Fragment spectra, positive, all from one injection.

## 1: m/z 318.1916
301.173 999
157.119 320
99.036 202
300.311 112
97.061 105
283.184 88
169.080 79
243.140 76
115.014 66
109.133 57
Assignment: Composition C15H28NO6+; not identified further. A better scan would help confirm this. Much of the strong signal is not assigned to this ion. Elutes at 13.9 min.

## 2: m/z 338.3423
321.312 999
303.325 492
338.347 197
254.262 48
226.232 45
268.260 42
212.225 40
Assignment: Ion formula probably C22H44NO+. A better scan would help confirm this. Elutes at 13.9 min.

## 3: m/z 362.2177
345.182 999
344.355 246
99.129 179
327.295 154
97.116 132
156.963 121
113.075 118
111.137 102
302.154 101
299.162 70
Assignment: Composition C17H32NO7+; not identified further. A better scan would help confirm this. Elutes at 14.3 min.

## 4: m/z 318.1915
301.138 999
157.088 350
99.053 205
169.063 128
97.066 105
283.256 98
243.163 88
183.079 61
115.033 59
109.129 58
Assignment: Composition C15H28NO6+; not identified further. A better scan would help confirm this. Much of the strong signal is not assigned to this ion. Elutes at 14.4 min.

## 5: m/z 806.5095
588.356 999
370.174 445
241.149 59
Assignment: Ion C48H69N3NaO6+, likely [M+Na]+ of C48H69N3O6; structure open. A better scan would help confirm this. Confidence 0.75. Elutes at 14.5 min.
Possible structures for C48H69N3O6 [M+Na]+ (probability): Irganox 3114, CC(C)(C)c1cc(Cn2c(=O)n(Cc3cc(C(C)(C)C)c(O)c(C(C)(C)C)c3)c(=O)n(Cc3cc(C(C)(C)C)c(O)c(C(C)(C)C)c3)c2=O)cc(C(C)(C)C)c1O 30% | other 70%

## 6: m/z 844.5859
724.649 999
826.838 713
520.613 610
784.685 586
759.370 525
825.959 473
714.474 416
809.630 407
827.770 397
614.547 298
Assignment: Ion formula probably C49H83NO8P+. A better scan would help confirm this. Elutes at 14.5 min.

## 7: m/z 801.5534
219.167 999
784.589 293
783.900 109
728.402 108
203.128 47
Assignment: Ion formula probably C48H73N4O6+. A better scan would help confirm this. Much of the strong signal is not assigned to this ion. Elutes at 14.6 min.

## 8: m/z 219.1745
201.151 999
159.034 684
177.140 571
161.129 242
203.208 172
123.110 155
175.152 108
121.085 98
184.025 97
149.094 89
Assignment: Ion formula probably C15H23O+. A better scan would help confirm this. Much of the strong signal is not assigned to this ion. Elutes at 14.6 min.

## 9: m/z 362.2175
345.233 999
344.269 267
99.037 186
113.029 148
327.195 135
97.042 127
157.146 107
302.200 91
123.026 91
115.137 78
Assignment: Composition C17H32NO7+; not identified further. A better scan would help confirm this. Elutes at 15.0 min.

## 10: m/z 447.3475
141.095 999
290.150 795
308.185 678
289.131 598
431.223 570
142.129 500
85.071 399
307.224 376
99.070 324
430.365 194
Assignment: Ion formula probably C28H47O4+. A better scan would help confirm this. Much of the strong signal is not assigned to this ion. Elutes at 15.1 min.

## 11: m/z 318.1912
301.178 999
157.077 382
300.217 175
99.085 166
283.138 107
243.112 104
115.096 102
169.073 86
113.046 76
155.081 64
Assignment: Composition C15H28NO6+; not identified further. A better scan would help confirm this. Much of the strong signal is not assigned to this ion. Elutes at 15.3 min.

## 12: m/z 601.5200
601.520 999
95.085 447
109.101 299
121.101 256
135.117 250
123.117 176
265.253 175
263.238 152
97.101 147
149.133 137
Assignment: Ion C39H69O4+, likely [M+H-H2O]+ of C39H70O5; structure open. Confidence 0.84. Elutes at 15.4 min.

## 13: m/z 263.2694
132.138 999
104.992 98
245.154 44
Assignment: Ion formula probably C14H35N2O2+. Confidence 0.74. Elutes at 15.6 min.

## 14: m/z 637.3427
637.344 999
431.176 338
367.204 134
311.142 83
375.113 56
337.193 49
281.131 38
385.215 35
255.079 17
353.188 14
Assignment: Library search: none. Tentative formulas, best first: C34H55O7P2+, score 0.50. Top candidate: [M+H]+ of C34H54O7P2. Elutes at 15.7 min.

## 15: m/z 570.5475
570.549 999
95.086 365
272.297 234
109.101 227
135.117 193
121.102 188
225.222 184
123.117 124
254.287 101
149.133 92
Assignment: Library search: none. No formula scored well. Small ions: 149.133 C11H17+, 135.117 C10H15+, 123.117 C9H15+, 121.102 C9H13+, 109.101 C8H13+, 95.086 C7H11+. Elutes at 15.8 min.

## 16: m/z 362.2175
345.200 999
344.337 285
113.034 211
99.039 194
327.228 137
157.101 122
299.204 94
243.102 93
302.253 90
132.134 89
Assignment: Composition C17H32NO7+; not identified further. A better scan would help confirm this. Elutes at 15.8 min.

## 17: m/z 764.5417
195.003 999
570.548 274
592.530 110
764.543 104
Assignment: Ion formula probably C40H79NO10P+. A better scan would help confirm this. Much of the strong signal is not assigned to this ion. Elutes at 16.0 min.

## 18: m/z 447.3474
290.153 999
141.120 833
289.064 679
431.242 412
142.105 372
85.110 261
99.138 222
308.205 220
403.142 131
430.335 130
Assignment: Ion formula probably C28H47O4+. A better scan would help confirm this. Much of the strong signal is not assigned to this ion. Elutes at 16.0 min.

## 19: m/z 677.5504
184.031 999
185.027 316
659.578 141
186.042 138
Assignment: Tentatively the lipid SM 32:1;O2 (C37H75N2O6P, [M+H]+). The selected precursor is its M+2 isotope peak. Confidence 0.52. Elutes at 16.1 min.

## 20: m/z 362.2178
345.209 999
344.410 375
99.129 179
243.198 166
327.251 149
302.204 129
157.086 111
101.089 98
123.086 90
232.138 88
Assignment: Composition C17H32NO7+; not identified further. A better scan would help confirm this. Elutes at 16.2 min.

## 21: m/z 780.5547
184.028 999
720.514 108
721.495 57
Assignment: Ion formula probably C44H79NO8P+. Class: Glycerophospholipids. Confidence 0.82. Elutes at 16.6 min.

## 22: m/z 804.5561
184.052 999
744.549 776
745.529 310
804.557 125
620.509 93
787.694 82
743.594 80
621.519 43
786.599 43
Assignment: Ion C46H79NO8P+, likely [M+H]+ of C46H78NO8P; structure open. A better scan would help confirm this. Confidence 0.74. Elutes at 16.7 min.

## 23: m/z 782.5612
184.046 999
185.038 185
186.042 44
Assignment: Ion formula probably C44H79NO8P+. The selected precursor is its M+2 isotope peak. Elutes at 16.9 min.

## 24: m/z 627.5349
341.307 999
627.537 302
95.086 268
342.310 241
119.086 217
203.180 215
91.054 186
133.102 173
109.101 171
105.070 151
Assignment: Ion formula probably C41H71O4+. Elutes at 16.9 min.

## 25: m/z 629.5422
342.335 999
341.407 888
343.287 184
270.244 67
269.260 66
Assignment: Ion formula probably C41H71O4+. The selected precursor is its M+2 isotope peak. Elutes at 17.0 min.

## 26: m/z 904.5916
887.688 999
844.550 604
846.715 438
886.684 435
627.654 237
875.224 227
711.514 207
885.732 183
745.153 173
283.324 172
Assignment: Ion formula probably C47H87NO13P+. Elutes at 17.1 min.

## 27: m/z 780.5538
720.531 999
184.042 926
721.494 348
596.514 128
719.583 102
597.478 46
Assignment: Probably PC 36:5, C44H78NO8P, as [M+H]+. Elutes at 17.1 min.

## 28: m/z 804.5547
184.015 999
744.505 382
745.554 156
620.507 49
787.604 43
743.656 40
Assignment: Ion formula probably C46H79NO8P+. A better scan would help confirm this. Confidence 0.84. Elutes at 17.1 min.

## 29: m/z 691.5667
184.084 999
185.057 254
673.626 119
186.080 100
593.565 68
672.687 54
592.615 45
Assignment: Likely inorganic or metal-containing ion. A better scan would help confirm this. Confidence 0.73. Elutes at 17.1 min.

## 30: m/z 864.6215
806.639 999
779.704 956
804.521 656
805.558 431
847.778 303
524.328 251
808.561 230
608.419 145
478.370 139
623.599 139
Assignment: Ion formula probably C46H90NO11S+. A better scan would help confirm this. Elutes at 17.4 min.

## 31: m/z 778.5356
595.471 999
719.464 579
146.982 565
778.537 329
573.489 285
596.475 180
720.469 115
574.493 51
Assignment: Ion formula probably C42H78NNaO8P+. Confidence 0.51. Elutes at 17.5 min.

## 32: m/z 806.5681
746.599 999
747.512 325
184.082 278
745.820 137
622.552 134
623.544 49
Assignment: Ion formula probably C46H81NO8P+. A better scan would help confirm this. Elutes at 17.6 min.

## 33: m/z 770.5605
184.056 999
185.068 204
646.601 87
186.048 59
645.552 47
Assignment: Ion formula probably C43H79NO8P+. The selected precursor is its M+2 isotope peak. Elutes at 17.7 min.

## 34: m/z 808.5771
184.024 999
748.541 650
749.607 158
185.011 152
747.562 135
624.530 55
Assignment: Tentatively the lipid PC 38:6 (C46H80NO8P, [M+H]+). The selected precursor is its M+2 isotope peak. Confidence 0.63. Elutes at 17.7 min.

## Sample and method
MS platform: LTQ Velos ETD
Study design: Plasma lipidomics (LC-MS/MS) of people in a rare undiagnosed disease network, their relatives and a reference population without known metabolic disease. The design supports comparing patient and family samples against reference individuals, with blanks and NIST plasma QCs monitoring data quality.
Run type: pooled QC
Method: LC-MS/MS lipidomics positive mode
Project: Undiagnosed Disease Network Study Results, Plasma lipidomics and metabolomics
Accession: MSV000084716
